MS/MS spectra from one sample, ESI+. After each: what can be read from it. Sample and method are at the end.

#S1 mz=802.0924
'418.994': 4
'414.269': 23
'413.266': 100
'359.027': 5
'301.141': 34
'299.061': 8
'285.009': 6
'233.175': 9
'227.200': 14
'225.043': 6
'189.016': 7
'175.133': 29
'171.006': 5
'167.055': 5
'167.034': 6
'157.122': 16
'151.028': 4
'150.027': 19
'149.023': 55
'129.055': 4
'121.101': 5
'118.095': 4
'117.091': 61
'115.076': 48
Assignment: Fragments with one fitting formula: 117.091 C6H13O2+, 115.076 C6H11O2+. Elutes at 66.1 min.

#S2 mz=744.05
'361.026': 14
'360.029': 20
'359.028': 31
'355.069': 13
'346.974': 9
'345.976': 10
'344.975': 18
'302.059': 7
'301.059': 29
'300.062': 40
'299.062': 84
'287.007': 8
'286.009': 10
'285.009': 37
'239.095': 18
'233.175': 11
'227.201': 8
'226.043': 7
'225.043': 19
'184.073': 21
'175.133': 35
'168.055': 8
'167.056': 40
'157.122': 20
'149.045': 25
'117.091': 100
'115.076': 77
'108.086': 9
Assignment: Reads as siloxane background ion. This scan alone may not settle the call. Confidence 0.93. Elutes at 66.1 min.

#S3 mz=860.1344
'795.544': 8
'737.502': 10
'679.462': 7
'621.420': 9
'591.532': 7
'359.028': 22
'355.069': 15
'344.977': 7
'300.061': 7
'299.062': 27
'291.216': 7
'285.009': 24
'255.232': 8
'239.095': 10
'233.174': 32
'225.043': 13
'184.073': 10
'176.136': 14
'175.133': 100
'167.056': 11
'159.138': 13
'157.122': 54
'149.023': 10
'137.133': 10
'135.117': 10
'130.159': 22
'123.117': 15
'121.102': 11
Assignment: Fragments with one fitting formula: 137.133 C10H17+, 135.117 C10H15+, 130.159 C8H20N+, 123.117 C9H15+, 121.102 C9H13+. Elutes at 66.1 min.

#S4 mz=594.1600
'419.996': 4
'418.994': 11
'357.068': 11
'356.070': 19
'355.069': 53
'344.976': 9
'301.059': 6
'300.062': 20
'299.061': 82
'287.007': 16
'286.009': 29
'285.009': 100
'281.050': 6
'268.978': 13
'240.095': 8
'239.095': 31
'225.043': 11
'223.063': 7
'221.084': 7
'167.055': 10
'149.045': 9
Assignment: Reads as siloxane background ion. Confidence 0.95. Elutes at 66.1 min.

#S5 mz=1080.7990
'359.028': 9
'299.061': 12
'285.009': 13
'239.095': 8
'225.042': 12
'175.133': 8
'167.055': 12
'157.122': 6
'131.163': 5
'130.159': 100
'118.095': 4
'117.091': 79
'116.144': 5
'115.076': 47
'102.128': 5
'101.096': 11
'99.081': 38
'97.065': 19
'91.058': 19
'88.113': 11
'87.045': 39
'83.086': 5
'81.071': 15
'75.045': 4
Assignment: Fragments with one fitting formula: 130.159 C8H20N+, 117.091 C6H13O2+, 116.144 C7H18N+, 115.076 C6H11O2+, 101.096 C6H13O+, 99.081 C6H11O+, 97.065 C6H9O+, 88.113 C5H14N+, 87.045 C4H7O2+, 83.086 C6H11+, 81.071 C6H9+. Elutes at 66.1 min.

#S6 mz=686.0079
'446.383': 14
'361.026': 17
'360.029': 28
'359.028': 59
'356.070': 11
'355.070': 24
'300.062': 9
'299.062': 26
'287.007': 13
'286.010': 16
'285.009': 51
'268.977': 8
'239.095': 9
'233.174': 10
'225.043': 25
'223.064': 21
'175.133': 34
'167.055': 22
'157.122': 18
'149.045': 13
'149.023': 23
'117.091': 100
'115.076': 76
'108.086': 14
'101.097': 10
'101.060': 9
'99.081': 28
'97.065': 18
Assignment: Fragments with one fitting formula: 117.091 C6H13O2+, 115.076 C6H11O2+, 101.097 C6H13O+, 101.060 C5H9O2+, 99.081 C6H11O+, 97.065 C6H9O+. Elutes at 66.1 min.

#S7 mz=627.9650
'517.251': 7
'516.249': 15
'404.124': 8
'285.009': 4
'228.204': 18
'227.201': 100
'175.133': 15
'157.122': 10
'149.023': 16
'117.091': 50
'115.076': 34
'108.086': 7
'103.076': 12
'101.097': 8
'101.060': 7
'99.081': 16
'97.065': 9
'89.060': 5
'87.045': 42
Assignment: Fragments with one fitting formula: 117.091 C6H13O2+, 115.076 C6H11O2+, 103.076 C5H11O2+, 101.097 C6H13O+, 101.060 C5H9O2+, 99.081 C6H11O+, 97.065 C6H9O+, 89.060 C4H9O2+, 87.045 C4H7O2+. Elutes at 66.1 min.

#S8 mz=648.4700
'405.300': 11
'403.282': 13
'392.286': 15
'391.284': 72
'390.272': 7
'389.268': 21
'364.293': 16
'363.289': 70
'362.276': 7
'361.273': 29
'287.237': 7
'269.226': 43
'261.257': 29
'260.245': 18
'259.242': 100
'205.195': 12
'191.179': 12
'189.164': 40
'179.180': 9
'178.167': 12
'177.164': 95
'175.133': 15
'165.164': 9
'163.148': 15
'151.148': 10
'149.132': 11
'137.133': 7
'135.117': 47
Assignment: Fragments with one fitting formula: 151.148 C11H19+, 137.133 C10H17+. Elutes at 66.2 min.

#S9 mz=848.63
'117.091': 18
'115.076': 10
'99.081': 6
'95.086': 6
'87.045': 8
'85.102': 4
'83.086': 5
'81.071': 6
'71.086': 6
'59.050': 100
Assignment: Fragments with one fitting formula: 117.091 C6H13O2+, 115.076 C6H11O2+, 99.081 C6H11O+, 95.086 C7H11+, 87.045 C4H7O2+, 81.071 C6H9+, 71.086 C5H11+, 59.050 C3H7O+. Elutes at 66.2 min.

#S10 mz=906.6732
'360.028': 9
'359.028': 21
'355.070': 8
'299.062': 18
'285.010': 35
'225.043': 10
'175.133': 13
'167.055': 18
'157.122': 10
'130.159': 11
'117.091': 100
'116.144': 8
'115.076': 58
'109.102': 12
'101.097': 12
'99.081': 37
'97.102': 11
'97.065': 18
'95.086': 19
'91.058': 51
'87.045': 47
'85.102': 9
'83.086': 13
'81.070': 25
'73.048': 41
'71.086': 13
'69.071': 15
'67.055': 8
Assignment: Fragments with one fitting formula: 117.091 C6H13O2+, 116.144 C7H18N+, 115.076 C6H11O2+, 109.102 C8H13+, 101.097 C6H13O+, 99.081 C6H11O+, 97.102 C7H13+, 97.065 C6H9O+, 95.086 C7H11+, 87.045 C4H7O2+, 85.102 C6H13+, 83.086 C6H11+, 81.070 C6H9+, 71.086 C5H11+, 69.071 C5H9+, 67.055 C5H7+. Elutes at 66.2 min.

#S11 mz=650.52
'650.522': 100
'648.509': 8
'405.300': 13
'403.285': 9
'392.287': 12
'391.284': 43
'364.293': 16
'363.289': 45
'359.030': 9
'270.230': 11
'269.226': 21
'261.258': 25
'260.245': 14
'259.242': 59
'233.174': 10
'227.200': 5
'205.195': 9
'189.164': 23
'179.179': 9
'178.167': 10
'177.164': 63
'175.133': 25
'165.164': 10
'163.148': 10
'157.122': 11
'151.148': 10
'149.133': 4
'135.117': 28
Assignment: Fragments with one fitting formula: 149.133 C11H17+, 135.117 C10H15+. Elutes at 66.2 min.

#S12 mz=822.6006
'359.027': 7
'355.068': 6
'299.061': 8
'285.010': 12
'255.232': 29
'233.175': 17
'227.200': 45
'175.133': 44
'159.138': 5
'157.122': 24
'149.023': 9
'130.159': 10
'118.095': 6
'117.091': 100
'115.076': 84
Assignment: Fragments with one fitting formula: 117.091 C6H13O2+, 115.076 C6H11O2+. Elutes at 66.2 min.

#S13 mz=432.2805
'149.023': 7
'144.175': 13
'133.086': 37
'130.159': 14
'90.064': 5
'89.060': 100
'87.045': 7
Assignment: Fragments with one fitting formula: 130.159 C8H20N+, 89.060 C4H9O2+, 87.045 C4H7O2+. Possible markers: 89.060 (polyethylene glycol unit). Elutes at 66.2 min.

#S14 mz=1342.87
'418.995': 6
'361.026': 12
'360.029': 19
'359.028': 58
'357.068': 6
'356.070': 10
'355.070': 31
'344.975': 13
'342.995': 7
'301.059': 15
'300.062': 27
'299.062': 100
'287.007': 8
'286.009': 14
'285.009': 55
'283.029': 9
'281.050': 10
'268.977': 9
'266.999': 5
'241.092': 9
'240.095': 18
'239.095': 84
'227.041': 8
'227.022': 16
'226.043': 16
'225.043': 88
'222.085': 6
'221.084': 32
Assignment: Reads as siloxane background ion. Confidence 0.95. Elutes at 66.2 min.

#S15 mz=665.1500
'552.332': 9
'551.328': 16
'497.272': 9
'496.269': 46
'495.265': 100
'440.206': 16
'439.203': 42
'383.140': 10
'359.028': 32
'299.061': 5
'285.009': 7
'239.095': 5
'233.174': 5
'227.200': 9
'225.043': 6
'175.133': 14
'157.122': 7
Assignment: Reads as siloxane background ion. Confidence 0.95. Elutes at 66.2 min.

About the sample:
Species: Theonella swinhoei
Acquired on: Q Exactive
Sample metadata: material: whole sponge; strain: yellow chemotype
Title: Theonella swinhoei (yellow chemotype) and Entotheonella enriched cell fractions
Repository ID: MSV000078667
